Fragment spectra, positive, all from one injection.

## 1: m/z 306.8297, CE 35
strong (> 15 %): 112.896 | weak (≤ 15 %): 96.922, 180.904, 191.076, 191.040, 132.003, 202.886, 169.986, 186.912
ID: Reads as inorganic or metal-containing ion. Estimated probability 0.80. The spectrum may be mixed. RT = 0.9 min

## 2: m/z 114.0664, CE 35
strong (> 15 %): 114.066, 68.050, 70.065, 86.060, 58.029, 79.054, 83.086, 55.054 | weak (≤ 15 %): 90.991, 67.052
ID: C4H8N3O+; most likely C4H7N3O as [M+H]+. No structure assigned. The spectrum may be mixed. RT = 0.7 min

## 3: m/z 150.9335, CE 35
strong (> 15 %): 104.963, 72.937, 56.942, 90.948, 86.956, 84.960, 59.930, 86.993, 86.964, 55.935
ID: Reads as inorganic or metal-containing ion. Estimated probability 0.80. RT = 0.6 min

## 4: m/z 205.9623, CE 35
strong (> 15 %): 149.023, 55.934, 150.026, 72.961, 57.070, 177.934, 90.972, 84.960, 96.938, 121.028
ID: Reads as inorganic or metal-containing ion. Estimated probability 0.80. The spectrum may be mixed. RT = 0.7 min

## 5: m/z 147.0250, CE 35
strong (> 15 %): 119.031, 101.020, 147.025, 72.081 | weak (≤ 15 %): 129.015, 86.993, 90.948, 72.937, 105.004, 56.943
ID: Mass differences fit CO to 119.031, CH2O2 to 101.020. Formula: undetermined. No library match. The spectrum may be mixed. RT = 0.7 min

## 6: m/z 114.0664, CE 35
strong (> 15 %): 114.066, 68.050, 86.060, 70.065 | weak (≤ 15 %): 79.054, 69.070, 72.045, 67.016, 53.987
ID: C4H8N3O+; most likely C4H7N3O as [M+H]+. No structure assigned. The spectrum may be mixed. RT = 0.6 min

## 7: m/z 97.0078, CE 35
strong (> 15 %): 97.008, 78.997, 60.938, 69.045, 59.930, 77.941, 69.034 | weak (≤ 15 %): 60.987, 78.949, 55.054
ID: Mass differences fit H2O to 78.997. Formula: undetermined. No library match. The spectrum may be mixed. RT = 0.6 min

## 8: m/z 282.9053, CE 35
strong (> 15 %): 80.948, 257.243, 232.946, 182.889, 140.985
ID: Reads as inorganic or metal-containing ion. Estimated probability 0.65. RT = 0.8 min

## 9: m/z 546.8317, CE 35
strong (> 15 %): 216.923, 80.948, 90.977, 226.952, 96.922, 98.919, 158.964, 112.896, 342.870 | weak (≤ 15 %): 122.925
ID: Reads as inorganic or metal-containing ion. This scan alone may not settle the call. Estimated probability 0.78. RT = 0.9 min

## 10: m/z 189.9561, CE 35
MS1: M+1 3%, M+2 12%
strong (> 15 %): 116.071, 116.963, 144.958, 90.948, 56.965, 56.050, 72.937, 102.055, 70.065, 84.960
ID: Reads as inorganic or metal-containing ion. Estimated probability 0.80. RT = 0.7 min

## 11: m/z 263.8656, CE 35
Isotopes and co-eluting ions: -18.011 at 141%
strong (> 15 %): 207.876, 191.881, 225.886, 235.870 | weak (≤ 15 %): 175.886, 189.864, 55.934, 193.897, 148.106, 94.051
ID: Reads as inorganic or metal-containing ion. Estimated probability 0.80. RT = 0.7 min

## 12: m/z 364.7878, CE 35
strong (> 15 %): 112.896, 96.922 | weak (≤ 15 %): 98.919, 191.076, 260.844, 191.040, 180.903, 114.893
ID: Reads as inorganic or metal-containing ion. Estimated probability 0.80. RT = 0.9 min

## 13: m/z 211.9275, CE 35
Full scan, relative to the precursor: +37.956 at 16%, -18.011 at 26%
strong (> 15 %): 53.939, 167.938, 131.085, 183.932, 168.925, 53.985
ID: Ion formula probably C6HCl2NNaO2+. This scan alone may not settle the call. Some main peaks are unassigned, so the spectrum may be mixed. RT = 0.7 min

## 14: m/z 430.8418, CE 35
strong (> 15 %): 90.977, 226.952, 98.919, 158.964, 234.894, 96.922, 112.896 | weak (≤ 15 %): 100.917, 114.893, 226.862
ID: Reads as inorganic or metal-containing ion. Estimated probability 0.80. The spectrum may be mixed. RT = 0.9 min

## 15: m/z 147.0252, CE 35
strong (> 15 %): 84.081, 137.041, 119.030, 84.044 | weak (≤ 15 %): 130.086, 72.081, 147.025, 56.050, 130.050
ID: Formula: undetermined. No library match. The spectrum may be mixed. RT = 0.9 min

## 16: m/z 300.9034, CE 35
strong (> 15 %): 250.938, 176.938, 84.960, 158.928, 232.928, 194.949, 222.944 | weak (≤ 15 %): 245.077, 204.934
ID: Reads as inorganic or metal-containing ion. Estimated probability 0.65. RT = 0.8 min

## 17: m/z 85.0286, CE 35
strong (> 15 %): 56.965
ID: Ion formula probably C4H5O2+. Another ion of the same compound would help confirm this. Some main peaks are unassigned, so the spectrum may be mixed. The spectrum may be mixed. RT = 0.7 min

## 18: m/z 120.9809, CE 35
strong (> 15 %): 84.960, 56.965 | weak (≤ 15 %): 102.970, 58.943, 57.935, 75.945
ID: Reads as inorganic or metal-containing ion. Estimated probability 0.80. The spectrum may be mixed. RT = 0.6 min

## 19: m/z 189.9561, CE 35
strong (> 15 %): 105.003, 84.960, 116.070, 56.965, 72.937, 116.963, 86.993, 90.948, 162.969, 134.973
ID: Reads as inorganic or metal-containing ion. Estimated probability 0.65. RT = 0.7 min

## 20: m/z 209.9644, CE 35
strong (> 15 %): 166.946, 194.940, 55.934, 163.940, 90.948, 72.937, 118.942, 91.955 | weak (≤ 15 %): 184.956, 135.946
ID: Reads as inorganic or metal-containing ion. Estimated probability 0.80. The spectrum may be mixed. RT = 0.7 min

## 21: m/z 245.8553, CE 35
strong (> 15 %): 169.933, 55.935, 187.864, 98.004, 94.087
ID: Reads as inorganic or metal-containing ion. Estimated probability 0.65. RT = 0.7 min

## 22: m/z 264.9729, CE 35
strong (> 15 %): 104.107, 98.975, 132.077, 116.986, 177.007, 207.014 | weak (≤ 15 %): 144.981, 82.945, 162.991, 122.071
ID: Formula: undetermined. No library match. RT = 1.0 min

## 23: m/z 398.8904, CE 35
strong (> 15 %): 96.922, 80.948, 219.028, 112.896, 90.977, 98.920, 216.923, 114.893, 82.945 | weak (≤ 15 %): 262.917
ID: Reads as inorganic or metal-containing ion. Estimated probability 0.65. The spectrum may be mixed. RT = 0.9 min

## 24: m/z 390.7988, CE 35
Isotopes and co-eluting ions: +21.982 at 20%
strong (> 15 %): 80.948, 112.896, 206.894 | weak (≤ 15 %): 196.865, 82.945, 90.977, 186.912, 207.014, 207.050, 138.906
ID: Reads as inorganic or metal-containing ion. Estimated probability 0.80. RT = 0.9 min

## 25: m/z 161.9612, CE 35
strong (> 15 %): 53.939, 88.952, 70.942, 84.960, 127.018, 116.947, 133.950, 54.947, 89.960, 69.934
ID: Reads as inorganic or metal-containing ion. Estimated probability 0.80. The spectrum may be mixed. RT = 0.7 min

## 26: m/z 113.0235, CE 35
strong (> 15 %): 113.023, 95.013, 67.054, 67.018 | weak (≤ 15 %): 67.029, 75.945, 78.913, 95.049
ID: C5H5O3+; most likely C5H4O3 as [M+H]+. No structure assigned. The spectrum may be mixed. RT = 0.7 min

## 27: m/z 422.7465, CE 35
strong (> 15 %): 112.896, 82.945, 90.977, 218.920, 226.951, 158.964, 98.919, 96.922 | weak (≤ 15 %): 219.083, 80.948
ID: Reads as inorganic or metal-containing ion. Estimated probability 0.80. The spectrum may be mixed. RT = 0.9 min

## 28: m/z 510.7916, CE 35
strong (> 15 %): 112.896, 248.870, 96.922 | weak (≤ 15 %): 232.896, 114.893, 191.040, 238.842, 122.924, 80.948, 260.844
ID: Reads as inorganic or metal-containing ion. Estimated probability 0.80. RT = 0.9 min

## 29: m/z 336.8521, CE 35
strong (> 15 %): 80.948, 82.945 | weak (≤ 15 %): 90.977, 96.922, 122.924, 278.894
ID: Reads as inorganic or metal-containing ion. Estimated probability 0.80. RT = 0.9 min

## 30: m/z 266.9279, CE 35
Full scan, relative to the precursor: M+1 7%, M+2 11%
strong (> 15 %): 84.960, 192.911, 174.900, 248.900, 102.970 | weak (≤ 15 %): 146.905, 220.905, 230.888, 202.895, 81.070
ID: Reads as inorganic or metal-containing ion. Estimated probability 0.80. RT = 0.8 min

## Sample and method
MS platform: Thermo Orbitrap ID-X tribrid
Sample: run type: pooled QC; chromatography: Reversed phase; Thermo Accucore C18 (100 2.1mm, 2.6um); material: Blood (plasma)
Data set: Metabolomics of COVID patients
